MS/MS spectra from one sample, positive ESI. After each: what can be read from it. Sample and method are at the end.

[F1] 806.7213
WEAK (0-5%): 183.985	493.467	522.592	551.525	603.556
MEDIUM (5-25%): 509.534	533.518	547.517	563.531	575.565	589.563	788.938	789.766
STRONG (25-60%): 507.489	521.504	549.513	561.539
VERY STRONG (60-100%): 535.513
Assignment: The ion is C50H96NO6+. A better scan would help confirm this. tR 4156 s.

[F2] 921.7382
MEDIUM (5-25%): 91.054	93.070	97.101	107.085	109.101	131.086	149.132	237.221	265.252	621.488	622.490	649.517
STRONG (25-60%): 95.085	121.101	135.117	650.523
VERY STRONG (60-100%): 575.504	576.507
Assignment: By mass alone: 149.132 C11H17+, 135.117 C10H15+, 131.086 C10H11+, 121.101 C9H13+, 109.101 C8H13+, 107.085 C8H11+, 97.101 C7H13+, 95.085 C7H11+, 93.070 C7H9+, 91.054 C7H7+. No confident formula. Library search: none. tR 4164 s.

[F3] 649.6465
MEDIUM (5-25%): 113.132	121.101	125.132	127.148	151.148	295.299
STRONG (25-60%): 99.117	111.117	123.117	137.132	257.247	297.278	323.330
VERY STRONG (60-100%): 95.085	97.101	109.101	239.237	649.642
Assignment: Ranked ion formulas (unconfirmed): C43H85O3+ (score 0.87, explains 97%). The first would be C43H84O3 as [M+H]+. Assuming C43H85O3+: fragment formulas: 323.330 C22H43O+, 297.278 C19H37O2+, 295.299 C20H39O+, 257.247 C16H33O2+, 239.237 C16H31O+, 151.148 C11H19+, 137.132 C10H17+, 127.148 C9H19+, 125.132 C9H17+, 123.117 C9H15+, 121.101 C9H13+, 113.132 C8H17+, 111.117 C8H15+, 109.101 C8H13+, 99.117 C7H15+, 97.101 C7H13+, 95.085 C7H11+. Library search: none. tR 4165 s.

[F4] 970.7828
WEAK (0-5%): 269.233	293.204	367.398	627.749	651.672	911.053	935.969
MEDIUM (5-25%): 311.298	313.269	339.361	623.636	649.648 [C43H85O3+]	671.659	697.692	885.817	952.981
STRONG (25-60%): 953.894
VERY STRONG (60-100%): 625.637
Assignment: Best ion formula, uncertain: C63H104NO6+. Estimated probability 0.79. tR 4172 s.

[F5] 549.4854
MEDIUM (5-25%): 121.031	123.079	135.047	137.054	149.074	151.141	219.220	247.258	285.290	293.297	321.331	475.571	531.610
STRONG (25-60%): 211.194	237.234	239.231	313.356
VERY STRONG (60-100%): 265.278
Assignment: The ion is C35H65O4+. A better scan would help confirm this. tR 4179 s.

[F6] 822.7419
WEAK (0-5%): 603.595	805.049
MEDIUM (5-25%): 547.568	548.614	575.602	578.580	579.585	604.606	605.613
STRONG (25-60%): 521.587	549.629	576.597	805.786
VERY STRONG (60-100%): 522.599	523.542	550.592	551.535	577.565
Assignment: Best ion formula, uncertain: C51H98NO6+. What was isolated is the M+2 isotope of that ion. tR 4180 s.

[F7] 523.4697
WEAK (0-5%): 93.070 [C7H9+]	110.104	122.105	151.148	193.195	239.237 [C16H31O+]	254.285
MEDIUM (5-25%): 96.089	97.101 [C7H13+]	111.117 [C8H15+]	121.101 [C9H13+]	135.117 [C10H15+]	137.133 [C10H17+]	211.206 [C14H27O+]	523.469 [precursor]
STRONG (25-60%): 123.117 [C9H15+]
VERY STRONG (60-100%): 95.085 [C7H11+]	109.101 [C8H13+]
Assignment: Best ion formula, uncertain: C33H63O4+. tR 4181 s.

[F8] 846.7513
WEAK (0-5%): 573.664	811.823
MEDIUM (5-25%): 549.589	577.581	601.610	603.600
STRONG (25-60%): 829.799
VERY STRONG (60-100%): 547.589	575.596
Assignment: Best ion formula, uncertain: C53H100NO6+. A better scan would help confirm this. tR 4184 s.

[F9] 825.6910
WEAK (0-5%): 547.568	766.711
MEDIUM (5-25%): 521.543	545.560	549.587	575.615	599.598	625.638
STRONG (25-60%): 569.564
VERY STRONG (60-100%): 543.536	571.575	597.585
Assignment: The ion is C51H94NaO6+. A better scan would help confirm this. tR 4185 s.

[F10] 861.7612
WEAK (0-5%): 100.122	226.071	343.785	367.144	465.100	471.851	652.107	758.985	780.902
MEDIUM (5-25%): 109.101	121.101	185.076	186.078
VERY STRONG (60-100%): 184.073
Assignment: By mass alone: 121.101 C9H13+, 109.101 C8H13+. No confident formula. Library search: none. tR 4191 s.

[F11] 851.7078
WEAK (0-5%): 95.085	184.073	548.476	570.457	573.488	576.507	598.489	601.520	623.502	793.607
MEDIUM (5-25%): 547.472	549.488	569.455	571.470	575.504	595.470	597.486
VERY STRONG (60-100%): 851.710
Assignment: By mass alone: 95.085 C7H11+. No confident formula. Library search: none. tR 4193 s.

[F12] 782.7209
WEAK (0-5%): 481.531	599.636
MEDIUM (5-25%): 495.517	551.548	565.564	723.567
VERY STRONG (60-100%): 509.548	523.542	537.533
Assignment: Best ion formula, uncertain: C48H96NO6+. tR 4200 s.

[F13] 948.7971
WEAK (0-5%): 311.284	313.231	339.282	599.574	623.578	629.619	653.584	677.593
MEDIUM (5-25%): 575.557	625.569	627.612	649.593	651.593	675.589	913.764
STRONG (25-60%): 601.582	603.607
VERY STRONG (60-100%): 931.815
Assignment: Best ion formula, uncertain: C61H106NO6+. tR 4204 s.

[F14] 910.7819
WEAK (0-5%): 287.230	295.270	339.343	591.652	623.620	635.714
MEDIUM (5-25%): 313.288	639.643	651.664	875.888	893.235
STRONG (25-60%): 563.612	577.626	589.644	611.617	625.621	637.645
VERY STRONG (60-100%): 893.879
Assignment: Best ion formula, uncertain: C58H104NO6+. tR 4213 s.

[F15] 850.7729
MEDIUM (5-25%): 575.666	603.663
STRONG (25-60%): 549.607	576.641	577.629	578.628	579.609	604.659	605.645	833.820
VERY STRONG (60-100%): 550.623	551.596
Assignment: Best ion formula, uncertain: C53H102NO6+. What was isolated is the M+2 isotope of that ion. tR 4227 s.

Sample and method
Organism: Homo sapiens
Acquired on: LTQ Orbitrap Velos
Time: 7 hours
Material: Calu-3 2B4 cells
Treatment: mock infection
Method: lipidomics, positive mode
Title: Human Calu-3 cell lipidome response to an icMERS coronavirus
